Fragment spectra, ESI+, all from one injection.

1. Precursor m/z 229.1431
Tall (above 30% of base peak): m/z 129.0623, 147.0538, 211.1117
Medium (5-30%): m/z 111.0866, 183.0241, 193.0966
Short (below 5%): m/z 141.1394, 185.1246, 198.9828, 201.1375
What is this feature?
Ion formula probably C12H21O4+. This scan alone may not settle the call. Some main peaks are unassigned, so the spectrum may be mixed. tR 1.5 min.

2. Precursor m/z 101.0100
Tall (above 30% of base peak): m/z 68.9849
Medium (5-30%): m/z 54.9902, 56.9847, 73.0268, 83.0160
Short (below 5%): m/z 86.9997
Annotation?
Reads as inorganic or metal-containing ion. This scan alone may not settle the call. tR 1.5 min.

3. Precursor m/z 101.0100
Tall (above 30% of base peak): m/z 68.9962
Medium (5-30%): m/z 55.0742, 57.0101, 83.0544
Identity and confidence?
Reads as inorganic or metal-containing ion. This scan alone may not settle the call. tR 1.5 min.

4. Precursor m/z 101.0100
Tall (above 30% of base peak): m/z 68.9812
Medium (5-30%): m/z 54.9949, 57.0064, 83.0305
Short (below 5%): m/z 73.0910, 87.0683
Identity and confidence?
Reads as inorganic or metal-containing ion. This scan alone may not settle the call. tR 1.5 min.

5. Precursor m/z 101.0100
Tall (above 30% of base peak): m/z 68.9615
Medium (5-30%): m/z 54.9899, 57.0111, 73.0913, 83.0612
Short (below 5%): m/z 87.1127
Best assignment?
Reads as inorganic or metal-containing ion. This scan alone may not settle the call. tR 1.5 min.

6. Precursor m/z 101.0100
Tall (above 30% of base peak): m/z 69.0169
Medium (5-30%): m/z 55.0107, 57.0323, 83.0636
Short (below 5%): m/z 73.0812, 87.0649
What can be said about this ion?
Reads as inorganic or metal-containing ion. This scan alone may not settle the call. tR 1.6 min.

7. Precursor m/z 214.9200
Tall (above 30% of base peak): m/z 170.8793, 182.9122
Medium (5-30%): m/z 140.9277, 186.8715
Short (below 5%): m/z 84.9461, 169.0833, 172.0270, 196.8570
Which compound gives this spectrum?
Reads as inorganic or metal-containing ion. tR 1.6 min.

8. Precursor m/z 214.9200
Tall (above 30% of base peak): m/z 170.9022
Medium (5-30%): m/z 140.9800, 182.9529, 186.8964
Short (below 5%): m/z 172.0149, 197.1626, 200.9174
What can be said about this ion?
Reads as inorganic or metal-containing ion. This scan alone may not settle the call. tR 1.6 min.

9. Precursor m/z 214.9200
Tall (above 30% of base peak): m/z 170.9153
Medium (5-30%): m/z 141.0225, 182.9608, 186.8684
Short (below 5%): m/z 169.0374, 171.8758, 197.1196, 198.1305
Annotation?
Reads as inorganic or metal-containing ion. This scan alone may not settle the call. tR 1.6 min.

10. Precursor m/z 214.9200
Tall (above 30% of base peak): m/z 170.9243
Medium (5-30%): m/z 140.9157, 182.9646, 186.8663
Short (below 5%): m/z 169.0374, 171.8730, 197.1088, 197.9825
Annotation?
Reads as inorganic or metal-containing ion. This scan alone may not settle the call. tR 1.6 min.

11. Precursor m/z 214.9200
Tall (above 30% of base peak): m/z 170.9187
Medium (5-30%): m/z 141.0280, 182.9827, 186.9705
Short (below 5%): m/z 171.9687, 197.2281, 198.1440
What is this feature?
Reads as inorganic or metal-containing ion. This scan alone may not settle the call. tR 1.6 min.

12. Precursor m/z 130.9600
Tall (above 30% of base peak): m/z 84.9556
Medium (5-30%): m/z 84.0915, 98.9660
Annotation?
Reads as inorganic or metal-containing ion. tR 1.7 min.

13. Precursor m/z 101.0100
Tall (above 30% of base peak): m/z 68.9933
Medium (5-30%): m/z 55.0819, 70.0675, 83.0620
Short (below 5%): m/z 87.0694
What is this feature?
Reads as inorganic or metal-containing ion. This scan alone may not settle the call. tR 1.7 min.

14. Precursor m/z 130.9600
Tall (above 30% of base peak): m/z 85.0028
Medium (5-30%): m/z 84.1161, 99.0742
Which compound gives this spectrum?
Reads as inorganic or metal-containing ion. This scan alone may not settle the call. tR 1.7 min.

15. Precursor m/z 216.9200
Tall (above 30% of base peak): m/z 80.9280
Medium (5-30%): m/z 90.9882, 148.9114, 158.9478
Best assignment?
Reads as inorganic or metal-containing ion. This scan alone may not settle the call. tR 1.8 min.

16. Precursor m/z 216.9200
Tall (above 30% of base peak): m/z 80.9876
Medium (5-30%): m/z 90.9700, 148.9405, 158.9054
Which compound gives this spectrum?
Reads as inorganic or metal-containing ion. tR 1.8 min.

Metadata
Source: Homo sapiens
Mass spectrometer: LTQ Orbitrap Velos (Thermo Scientific)
Preparation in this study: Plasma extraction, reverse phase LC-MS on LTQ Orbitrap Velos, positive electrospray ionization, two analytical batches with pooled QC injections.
Study design: Untargeted metabolomics of maternal plasma to study metabolic changes across the three trimesters of pregnancy. Runs are individual plasma samples and pooled QC injections acquired in two batches in positive mode.
Material: maternal plasma
Data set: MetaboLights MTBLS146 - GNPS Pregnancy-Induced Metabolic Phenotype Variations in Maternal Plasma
